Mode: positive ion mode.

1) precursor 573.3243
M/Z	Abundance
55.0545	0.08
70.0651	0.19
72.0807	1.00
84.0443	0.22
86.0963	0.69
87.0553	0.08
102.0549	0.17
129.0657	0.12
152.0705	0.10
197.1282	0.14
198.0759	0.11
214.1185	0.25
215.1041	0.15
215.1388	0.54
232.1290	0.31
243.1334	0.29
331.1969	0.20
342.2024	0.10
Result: Best ion formula, uncertain: C25H45N6O9+. This ion alone may not settle the call. Observed at 4.0 min.
Assigned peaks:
- 55.0545 C4H7+
- 70.0651 C4H8N+
- 72.0807 C4H10N+
- 84.0443 C4H6NO+
- 86.0963 C5H12N+
- 87.0553 C3H7N2O+
- 102.0549 C4H8NO2+
- 129.0657 C5H9N2O2+
- 152.0705 C8H10NO2+
- 197.1282 C10H17N2O2+
- 198.0759 C9H12NO4+
- 214.1185 C9H16N3O3+
- 215.1041 C10H11N6+
- 215.1388 C10H19N2O3+
- 232.1290 C9H18N3O4+
- 243.1334 C11H19N2O4+
- 331.1969 C14H27N4O5+
- 342.2024 C16H28N3O5+

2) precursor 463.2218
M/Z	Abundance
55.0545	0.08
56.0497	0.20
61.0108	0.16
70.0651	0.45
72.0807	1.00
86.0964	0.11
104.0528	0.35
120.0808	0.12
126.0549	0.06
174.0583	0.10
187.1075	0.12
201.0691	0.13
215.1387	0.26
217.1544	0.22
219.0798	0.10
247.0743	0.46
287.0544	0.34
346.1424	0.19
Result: Tentative formulas, best first: C19H35N4O7S+ (93% of fragment height). By mass alone: 126.0549 C6H8NO2+, 120.0808 C8H10N+, 86.0964 C5H12N+, 72.0807 C4H10N+, 70.0651 C4H8N+, 56.0497 C3H6N+, 55.0545 C4H7+. Observed at 3.8 min.

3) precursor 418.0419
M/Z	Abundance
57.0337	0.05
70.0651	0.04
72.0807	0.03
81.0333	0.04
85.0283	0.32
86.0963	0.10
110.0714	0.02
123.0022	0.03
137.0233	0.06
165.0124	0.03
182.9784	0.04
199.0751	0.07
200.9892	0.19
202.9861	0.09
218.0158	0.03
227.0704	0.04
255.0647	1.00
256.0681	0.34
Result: By mass alone: 86.0963 C5H12N+, 85.0283 C4H5O2+, 57.0337 C3H5O+. Observed at 3.8 min.

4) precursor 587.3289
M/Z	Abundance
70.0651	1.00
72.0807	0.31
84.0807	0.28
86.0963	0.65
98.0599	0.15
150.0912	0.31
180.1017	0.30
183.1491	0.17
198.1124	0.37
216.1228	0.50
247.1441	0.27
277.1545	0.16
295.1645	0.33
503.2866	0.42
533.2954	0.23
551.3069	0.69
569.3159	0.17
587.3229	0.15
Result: Tentative formulas, best first: C27H47N4O10+ (100% of fragment height). Neutral losses: 2 H2O to 551.3069. By mass alone: 150.0912 C9H12NO+, 98.0599 C5H8NO+, 86.0963 C5H12N+, 84.0807 C5H10N+, 72.0807 C4H10N+, 70.0651 C4H8N+. Observed at 4.0 min.

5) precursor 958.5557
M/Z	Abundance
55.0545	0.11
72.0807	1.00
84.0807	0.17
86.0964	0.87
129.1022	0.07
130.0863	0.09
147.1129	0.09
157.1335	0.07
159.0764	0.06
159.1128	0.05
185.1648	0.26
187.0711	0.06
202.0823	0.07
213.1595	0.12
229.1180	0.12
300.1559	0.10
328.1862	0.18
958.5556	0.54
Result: Best ion formula, uncertain: C42H76N11O14+. Observed at 3.9 min.
Assigned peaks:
- 55.0545 C4H7+
- 72.0807 C4H10N+
- 84.0807 C5H10N+
- 86.0964 C5H12N+
- 129.1022 C6H13N2O+
- 130.0863 C6H12NO2+
- 147.1129 C6H15N2O2+
- 157.1335 C8H17N2O+
- 159.0764 C6H11N2O3+
- 159.1128 C7H15N2O2+
- 185.1648 C10H21N2O+
- 187.0711 C7H11N2O4+
- 202.0823 C7H12N3O4+
- 213.1595 C11H21N2O2+
- 229.1180 C10H17N2O4+
- 328.1862 C15H26N3O5+
- 958.5556 C42H76N11O14+ precursor

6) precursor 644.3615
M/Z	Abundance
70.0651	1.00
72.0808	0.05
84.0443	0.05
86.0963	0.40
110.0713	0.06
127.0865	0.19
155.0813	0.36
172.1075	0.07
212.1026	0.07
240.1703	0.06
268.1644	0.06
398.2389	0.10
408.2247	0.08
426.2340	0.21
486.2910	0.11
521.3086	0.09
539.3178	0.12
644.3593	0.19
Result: Likely formula C28H49N7O10 ([M+H]+, ion C28H50N7O10+). This scan alone may not settle the call. Observed at 4.0 min.
Assigned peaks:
- 70.0651 C4H8N+
- 72.0808 C4H10N+
- 84.0443 C4H6NO+
- 86.0963 C5H12N+
- 110.0713 C5H8N3+
- 127.0865 C6H11N2O+
- 155.0813 C7H11N2O2+
- 172.1075 C7H14N3O2+
- 212.1026 C9H14N3O3+
- 240.1703 C12H22N3O2+
- 268.1644 C13H22N3O3+
- 408.2247 C19H30N5O5+
- 486.2910 C22H40N5O7+
- 539.3178 C25H43N6O7+
- 644.3593 C28H50N7O10+ precursor

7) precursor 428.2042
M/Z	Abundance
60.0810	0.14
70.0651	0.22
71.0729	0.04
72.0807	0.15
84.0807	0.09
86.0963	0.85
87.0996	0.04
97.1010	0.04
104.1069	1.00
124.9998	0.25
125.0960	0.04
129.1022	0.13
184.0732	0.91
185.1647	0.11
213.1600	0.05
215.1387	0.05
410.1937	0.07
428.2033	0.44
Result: Likely the lipid LPC 9:1;O2 (C17H34NO9P, [M+H]+). Observed at 4.0 min.
Assigned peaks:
- 60.0810 C3H10N+
- 70.0651 C4H8N+
- 72.0807 C4H10N+
- 84.0807 C5H10N+
- 86.0963 C5H12N+
- 104.1069 C5H14NO+
- 124.9998 C2H6O4P+
- 184.0732 C5H15NO4P+
- 410.1937 C17H33NO8P+ (loss of H2O)
- 428.2033 C17H35NO9P+ precursor

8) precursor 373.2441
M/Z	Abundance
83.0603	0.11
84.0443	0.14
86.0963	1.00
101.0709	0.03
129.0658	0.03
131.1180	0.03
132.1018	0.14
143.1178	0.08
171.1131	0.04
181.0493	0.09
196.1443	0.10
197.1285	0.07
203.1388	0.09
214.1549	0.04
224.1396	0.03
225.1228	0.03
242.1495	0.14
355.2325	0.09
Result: Tentatively Gln-Leu-Ile, CCC(C)C(NC(=O)C(CC(C)C)NC(=O)C(N)CCC(N)=O)C(=O)O or a related isomer (C17H32N4O5, [M+H]+). Observed at 4.0 min.
Assigned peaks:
- 83.0603 C4H7N2+
- 84.0443 C4H6NO+
- 86.0963 C5H12N+
- 132.1018 C6H14NO2+
- 143.1178 C7H15N2O+
- 181.0493 C9H9O4+
- 196.1443 C10H18N3O+
- 197.1285 C10H17N2O2+
- 203.1388 C9H19N2O3+
- 214.1549 C10H20N3O2+
- 242.1495 C11H20N3O3+
- 355.2325 C17H31N4O4+ (loss of H2O)

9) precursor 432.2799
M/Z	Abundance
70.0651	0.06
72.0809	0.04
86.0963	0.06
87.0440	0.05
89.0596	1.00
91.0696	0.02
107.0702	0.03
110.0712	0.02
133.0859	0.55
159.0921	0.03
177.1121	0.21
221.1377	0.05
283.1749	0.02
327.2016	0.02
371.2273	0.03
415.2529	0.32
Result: Likely Nonaethylene glycol, OCCOCCOCCOCCOCCOCCOCCOCCOCCO (C18H38O10, [M+NH4]+). Observed at 4.0 min.
Assigned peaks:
- 87.0440 C4H7O2+
- 89.0596 C4H9O2+
- 133.0859 C6H13O3+
- 177.1121 C8H17O4+
- 221.1377 C10H21O5+
- 415.2529 C18H39O10+ (loss of NH3)
Structure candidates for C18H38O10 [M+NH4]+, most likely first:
- Nonaethylene glycol, OCCOCCOCCOCCOCCOCCOCCOCCOCCO 0.87
- something else 0.13

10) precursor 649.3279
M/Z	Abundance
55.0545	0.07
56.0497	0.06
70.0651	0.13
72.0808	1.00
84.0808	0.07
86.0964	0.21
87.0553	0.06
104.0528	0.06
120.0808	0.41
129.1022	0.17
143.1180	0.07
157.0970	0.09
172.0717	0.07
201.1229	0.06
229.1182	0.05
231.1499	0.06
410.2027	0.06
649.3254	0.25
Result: Likely formula C29H44N8O9 ([M+H]+, ion C29H45N8O9+). Observed at 3.9 min.
Assigned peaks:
- 55.0545 C4H7+
- 56.0497 C3H6N+
- 70.0651 C4H8N+
- 72.0808 C4H10N+
- 84.0808 C5H10N+
- 86.0964 C5H12N+
- 87.0553 C3H7N2O+
- 120.0808 C8H10N+
- 129.1022 C6H13N2O+
- 143.1180 C7H15N2O+
- 157.0970 C7H13N2O2+
- 172.0717 C6H10N3O3+
- 201.1229 C9H17N2O3+
- 229.1182 C10H17N2O4+
- 231.1499 C14H19N2O+
- 410.2027 C18H28N5O6+
- 649.3254 C29H45N8O9+ precursor

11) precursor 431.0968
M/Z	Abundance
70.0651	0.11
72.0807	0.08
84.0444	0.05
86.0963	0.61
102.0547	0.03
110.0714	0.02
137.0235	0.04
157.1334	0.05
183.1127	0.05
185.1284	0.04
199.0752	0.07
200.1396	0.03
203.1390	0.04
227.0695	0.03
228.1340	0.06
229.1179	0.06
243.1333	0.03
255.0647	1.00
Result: Neutral losses: C6H8O6 to 255.0647. By mass alone: 157.1334 C8H17N2O+, 86.0963 C5H12N+, 84.0444 C4H6NO+, 72.0807 C4H10N+, 70.0651 C4H8N+. Observed at 3.9 min.

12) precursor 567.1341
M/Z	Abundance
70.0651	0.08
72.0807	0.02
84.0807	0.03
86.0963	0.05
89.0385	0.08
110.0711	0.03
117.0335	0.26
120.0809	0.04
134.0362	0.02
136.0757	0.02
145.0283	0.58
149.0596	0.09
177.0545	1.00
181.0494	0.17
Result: Best ion formula, uncertain: C25H27O15+. Observed at 4.0 min.
Assigned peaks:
- 89.0385 C7H5+
- 117.0335 C8H5O+
- 145.0283 C9H5O2+
- 149.0596 C9H9O2+
- 177.0545 C10H9O3+
- 181.0494 C9H9O4+
Structure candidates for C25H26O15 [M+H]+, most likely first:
- COc1cc(C=CC(=O)OC(C(=O)O)C(O)C(O)C(OC(=O)c2cc(OC)c(O)c(OC)c2)C(=O)O)ccc1O (in silico) 0.13
- something else 0.87

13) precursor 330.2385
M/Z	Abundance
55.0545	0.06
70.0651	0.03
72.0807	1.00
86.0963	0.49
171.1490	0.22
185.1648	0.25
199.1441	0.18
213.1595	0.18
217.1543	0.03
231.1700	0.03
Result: Tentatively Val-Val-Ile, CCC(C)C(NC(=O)C(NC(=O)C(N)C(C)C)C(C)C)C(=O)O or a related isomer (C16H31N3O4, [M+H]+). Observed at 3.9 min.
Assigned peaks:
- 55.0545 C4H7+
- 72.0807 C4H10N+
- 86.0963 C5H12N+
- 171.1490 C9H19N2O+
- 185.1648 C10H21N2O+
- 199.1441 C10H19N2O2+
- 213.1595 C11H21N2O2+
Structure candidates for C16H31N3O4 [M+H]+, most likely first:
- Val-Val-Ile, CCC(C)C(NC(=O)C(NC(=O)C(N)C(C)C)C(C)C)C(=O)O 0.21
- Val-Ile-Val, CCC(C)C(NC(=O)C(N)C(C)C)C(=O)NC(C(=O)O)C(C)C 0.13
- something else 0.66

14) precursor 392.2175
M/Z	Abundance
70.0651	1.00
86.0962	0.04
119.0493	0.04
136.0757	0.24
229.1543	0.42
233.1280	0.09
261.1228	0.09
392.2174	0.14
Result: Tentatively Tyr-Pro-Ile, CCC(C)C(NC(=O)C1CCCN1C(=O)C(N)Cc1ccc(O)cc1)C(=O)O or a related isomer (C20H29N3O5, [M+H]+). Observed at 3.8 min.
Assigned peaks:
- 70.0651 C4H8N+
- 136.0757 C8H10NO+
- 229.1543 C11H21N2O3+
- 233.1280 C13H17N2O2+
- 261.1228 C14H17N2O3+
- 392.2174 C20H30N3O5+ precursor
Structure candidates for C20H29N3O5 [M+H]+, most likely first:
- Tyr-Pro-Ile, CCC(C)C(NC(=O)C1CCCN1C(=O)C(N)Cc1ccc(O)cc1)C(=O)O 0.19
- Tyr-Pro-Leu, CC(C)CC(NC(=O)C1CCCN1C(=O)C(N)Cc1ccc(O)cc1)C(=O)O 0.18
- something else 0.63

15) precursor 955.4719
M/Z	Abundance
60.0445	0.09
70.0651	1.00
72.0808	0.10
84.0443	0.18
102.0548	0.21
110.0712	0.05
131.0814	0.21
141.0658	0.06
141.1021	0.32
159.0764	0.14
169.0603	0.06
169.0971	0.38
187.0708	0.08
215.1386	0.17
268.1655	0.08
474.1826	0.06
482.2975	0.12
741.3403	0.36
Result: Best ion formula, uncertain: C44H68N8NaO14+. This ion alone may not settle the call. Observed at 4.0 min.
Assigned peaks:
- 60.0445 C2H6NO+
- 70.0651 C4H8N+
- 72.0808 C4H10N+
- 84.0443 C4H6NO+
- 102.0548 C4H8NO2+
- 110.0712 C5H8N3+
- 131.0814 C5H11N2O2+
- 141.0658 C6H9N2O2+
- 141.1021 C7H13N2O+
- 159.0764 C6H11N2O3+
- 169.0603 C7H9N2O3+
- 169.0971 C8H13N2O2+
- 215.1386 C10H19N2O3+
- 268.1655 C13H22N3O3+

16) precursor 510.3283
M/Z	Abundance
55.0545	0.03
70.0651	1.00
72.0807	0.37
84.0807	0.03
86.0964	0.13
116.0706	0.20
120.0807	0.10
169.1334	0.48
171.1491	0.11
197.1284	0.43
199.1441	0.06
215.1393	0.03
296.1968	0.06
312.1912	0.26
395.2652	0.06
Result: [M+H]+ of C25H43N5O6; probably CC(C)C(N)C(=O)NC(C(=O)N1CCCC1C(=O)NC(C(=O)N1CCCC1C(=O)O)C(C)C)C(C)C or a near isomer. Observed at 4.0 min.
Assigned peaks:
- 70.0651 C4H8N+
- 72.0807 C4H10N+
- 86.0964 C5H12N+
- 116.0706 C5H10NO2+
- 120.0807 C8H10N+
- 169.1334 C9H17N2O+
- 171.1491 C9H19N2O+
- 197.1284 C10H17N2O2+
- 199.1441 C10H19N2O2+
- 296.1968 C15H26N3O3+
- 312.1912 C15H26N3O4+
- 395.2652 C20H35N4O4+
Structure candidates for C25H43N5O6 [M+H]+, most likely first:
- CC(C)C(N)C(=O)NC(C(=O)N1CCCC1C(=O)NC(C(=O)N1CCCC1C(=O)O)C(C)C)C(C)C 0.73
- something else 0.27

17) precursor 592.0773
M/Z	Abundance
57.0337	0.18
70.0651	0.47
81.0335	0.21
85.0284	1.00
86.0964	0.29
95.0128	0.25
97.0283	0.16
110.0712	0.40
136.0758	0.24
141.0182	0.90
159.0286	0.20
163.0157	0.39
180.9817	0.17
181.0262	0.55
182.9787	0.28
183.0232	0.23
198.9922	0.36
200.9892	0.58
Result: Best ion formula, uncertain: C18H31Cl3NO14+. The selected precursor is its M+2 isotope peak. Observed at 3.9 min.

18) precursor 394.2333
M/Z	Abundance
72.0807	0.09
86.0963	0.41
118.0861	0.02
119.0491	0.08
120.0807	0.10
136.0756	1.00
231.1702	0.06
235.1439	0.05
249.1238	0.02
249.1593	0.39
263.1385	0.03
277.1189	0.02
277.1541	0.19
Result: Tentatively Tyr-Leu-Val, CC(C)CC(NC(=O)C(N)Cc1ccc(O)cc1)C(=O)NC(C(=O)O)C(C)C or a related isomer (C20H31N3O5, [M+H]+). Class: Carboxylic acids and derivatives. Observed at 4.0 min.
Assigned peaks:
- 72.0807 C4H10N+
- 86.0963 C5H12N+
- 119.0491 C8H7O+
- 120.0807 C8H10N+
- 136.0756 C8H10NO+
- 231.1702 C11H23N2O3+
- 235.1439 C13H19N2O2+
- 249.1593 C14H21N2O2+
- 277.1541 C15H21N2O3+
Structure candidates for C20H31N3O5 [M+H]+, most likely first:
- Tyr-Leu-Val, CC(C)CC(NC(=O)C(N)Cc1ccc(O)cc1)C(=O)NC(C(=O)O)C(C)C 0.35
- Tyr-Ile-Val, CCC(C)C(NC(=O)C(N)Cc1ccc(O)cc1)C(=O)NC(C(=O)O)C(C)C 0.05
- Tyr-Val-Leu, CC(C)CC(NC(=O)C(NC(=O)C(N)Cc1ccc(O)cc1)C(C)C)C(=O)O 0.04
- something else 0.56

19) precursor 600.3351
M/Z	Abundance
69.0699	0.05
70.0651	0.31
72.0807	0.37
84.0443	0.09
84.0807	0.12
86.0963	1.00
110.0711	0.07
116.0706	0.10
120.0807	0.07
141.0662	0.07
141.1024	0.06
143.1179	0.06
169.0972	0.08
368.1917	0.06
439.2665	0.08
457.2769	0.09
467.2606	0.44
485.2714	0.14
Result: Best ion formula, uncertain: C26H46N7O9+. This ion alone may not settle the call. Observed at 3.9 min.
Assigned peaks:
- 69.0699 C5H9+
- 70.0651 C4H8N+
- 72.0807 C4H10N+
- 84.0443 C4H6NO+
- 84.0807 C5H10N+
- 86.0963 C5H12N+
- 110.0711 C5H8N3+
- 116.0706 C5H10NO2+
- 120.0807 C8H10N+
- 141.0662 C6H9N2O2+
- 141.1024 C7H13N2O+
- 143.1179 C7H15N2O+
- 169.0972 C8H13N2O2+
- 439.2665 C20H35N6O5+
- 457.2769 C20H37N6O6+
- 467.2606 C21H35N6O6+
- 485.2714 C21H37N6O7+

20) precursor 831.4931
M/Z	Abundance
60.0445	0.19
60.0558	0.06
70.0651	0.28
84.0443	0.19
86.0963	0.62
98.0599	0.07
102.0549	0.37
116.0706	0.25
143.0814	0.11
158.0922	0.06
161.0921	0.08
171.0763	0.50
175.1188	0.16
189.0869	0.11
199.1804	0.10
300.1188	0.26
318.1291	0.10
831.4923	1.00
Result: Best ion formula, uncertain: C36H67N10O12+. Observed at 4.0 min.
Assigned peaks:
- 60.0445 C2H6NO+
- 70.0651 C4H8N+
- 84.0443 C4H6NO+
- 86.0963 C5H12N+
- 98.0599 C5H8NO+
- 102.0549 C4H8NO2+
- 116.0706 C5H10NO2+
- 143.0814 C6H11N2O2+
- 158.0922 C6H12N3O2+
- 161.0921 C6H13N2O3+
- 171.0763 C7H11N2O3+
- 175.1188 C6H15N4O2+
- 189.0869 C7H13N2O4+
- 199.1804 C11H23N2O+
- 300.1188 C12H18N3O6+
- 318.1291 C12H20N3O7+
- 831.4923 C36H67N10O12+ precursor

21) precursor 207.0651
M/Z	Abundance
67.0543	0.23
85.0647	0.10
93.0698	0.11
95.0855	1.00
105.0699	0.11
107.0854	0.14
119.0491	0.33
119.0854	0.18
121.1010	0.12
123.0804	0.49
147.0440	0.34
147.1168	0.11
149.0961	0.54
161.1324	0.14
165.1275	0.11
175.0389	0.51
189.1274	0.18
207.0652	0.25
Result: Composition C11H11O4+; not identified further. Observed at 3.9 min.
Assigned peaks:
- 67.0543 C5H7+
- 93.0698 C7H9+
- 105.0699 C8H9+
- 107.0854 C8H11+ (loss of C3O4)
- 119.0491 C8H7O+ (loss of C3H4O3)
- 119.0854 C9H11+ (loss of C2O4)
- 123.0804 C8H11O+ (loss of C3O3)
- 147.0440 C9H7O2+ (loss of C2H4O2)
- 175.0389 C10H7O3+ (loss of CH4O)
- 207.0652 C11H11O4+ precursor

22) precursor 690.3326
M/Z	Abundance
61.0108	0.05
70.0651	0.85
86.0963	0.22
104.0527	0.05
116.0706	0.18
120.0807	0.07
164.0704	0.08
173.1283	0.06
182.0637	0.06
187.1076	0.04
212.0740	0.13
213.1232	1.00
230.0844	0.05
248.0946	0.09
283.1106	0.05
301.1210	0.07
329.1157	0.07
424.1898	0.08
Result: By mass alone: 173.1283 C8H17N2O2+, 120.0807 C8H10N+, 116.0706 C5H10NO2+, 86.0963 C5H12N+, 70.0651 C4H8N+. Observed at 3.9 min.

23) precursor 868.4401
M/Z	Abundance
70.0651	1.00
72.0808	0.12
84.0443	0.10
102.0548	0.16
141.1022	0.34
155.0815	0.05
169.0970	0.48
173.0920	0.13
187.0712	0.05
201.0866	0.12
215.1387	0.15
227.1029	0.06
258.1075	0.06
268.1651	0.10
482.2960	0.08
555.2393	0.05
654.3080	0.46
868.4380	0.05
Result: Likely formula C38H61N9O14 ([M+H]+, ion C38H62N9O14+). Observed at 4.0 min.
Assigned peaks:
- 70.0651 C4H8N+
- 72.0808 C4H10N+
- 84.0443 C4H6NO+
- 102.0548 C4H8NO2+
- 141.1022 C7H13N2O+
- 155.0815 C7H11N2O2+
- 169.0970 C8H13N2O2+
- 173.0920 C7H13N2O3+
- 187.0712 C7H11N2O4+
- 201.0866 C8H13N2O4+
- 215.1387 C10H19N2O3+
- 258.1075 C10H16N3O5+
- 268.1651 C13H22N3O3+
- 654.3080 C28H44N7O11+
- 868.4380 C38H62N9O14+ precursor

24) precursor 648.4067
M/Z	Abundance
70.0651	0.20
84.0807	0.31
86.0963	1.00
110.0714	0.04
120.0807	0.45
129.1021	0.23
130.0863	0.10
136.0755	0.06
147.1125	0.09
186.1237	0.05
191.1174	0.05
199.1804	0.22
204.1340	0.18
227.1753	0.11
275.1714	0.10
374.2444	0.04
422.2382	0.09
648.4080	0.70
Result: Tentatively CCC(C)C(NC(=O)C(N)CC(C)C)C(=O)NC(Cc1ccccc1)C(=O)NC(C)C(=O)NCC(=O)NC(CCCCN)C(=O)O or a related isomer (C32H53N7O7, [M+H]+). Observed at 3.9 min.
Assigned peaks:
- 70.0651 C4H8N+
- 84.0807 C5H10N+
- 86.0963 C5H12N+
- 110.0714 C5H8N3+
- 120.0807 C8H10N+
- 129.1021 C6H13N2O+
- 130.0863 C6H12NO2+
- 136.0755 C8H10NO+
- 147.1125 C6H15N2O2+
- 186.1237 C8H16N3O2+
- 191.1174 C11H15N2O+
- 199.1804 C11H23N2O+
- 204.1340 C8H18N3O3+
- 227.1753 C12H23N2O2+
- 275.1714 C11H23N4O4+
- 374.2444 C21H32N3O3+
- 422.2382 C20H32N5O5+
- 648.4080 C32H54N7O7+ precursor
Structure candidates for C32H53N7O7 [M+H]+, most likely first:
- CCC(C)C(NC(=O)C(N)CC(C)C)C(=O)NC(Cc1ccccc1)C(=O)NC(C)C(=O)NCC(=O)NC(CCCCN)C(=O)O 0.56
- something else 0.44

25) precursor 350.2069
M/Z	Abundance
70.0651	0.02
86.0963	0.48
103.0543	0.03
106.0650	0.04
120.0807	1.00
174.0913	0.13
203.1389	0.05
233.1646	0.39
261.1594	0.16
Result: Tentatively Phe-Ile-Ala, CCC(C)C(NC(=O)C(N)Cc1ccccc1)C(=O)NC(C)C(=O)O or a related isomer (C18H27N3O4, [M+H]+). Class: Polypeptides. Observed at 3.9 min.
Assigned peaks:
- 86.0963 C5H12N+
- 120.0807 C8H10N+
- 174.0913 C11H12NO+
- 203.1389 C9H19N2O3+
- 233.1646 C14H21N2O+
- 261.1594 C15H21N2O2+ (loss of C3H7NO2)
Structure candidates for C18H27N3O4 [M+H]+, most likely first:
- Phe-Ile-Ala, CCC(C)C(NC(=O)C(N)Cc1ccccc1)C(=O)NC(C)C(=O)O 0.06
- Leu-Phe-Ala, CC(C)CC(N)C(=O)NC(Cc1ccccc1)C(=O)NC(C)C(=O)O 0.06
- Ile-Phe-Ala, CCC(C)C(N)C(=O)NC(Cc1ccccc1)C(=O)NC(C)C(=O)O 0.04
- Phe-Ala-Ile, CCC(C)C(NC(=O)C(C)NC(=O)C(N)Cc1ccccc1)C(=O)O 0.03
- something else 0.81

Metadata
Organism: Mus musculus
Acquired on: Q Exactive
Study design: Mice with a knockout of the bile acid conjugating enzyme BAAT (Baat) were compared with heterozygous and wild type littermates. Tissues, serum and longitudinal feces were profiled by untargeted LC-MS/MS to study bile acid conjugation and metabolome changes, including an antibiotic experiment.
Run details: extract: 70% methanol; material: cecum
Title: BAAT knockout mouse metabolome
Accession: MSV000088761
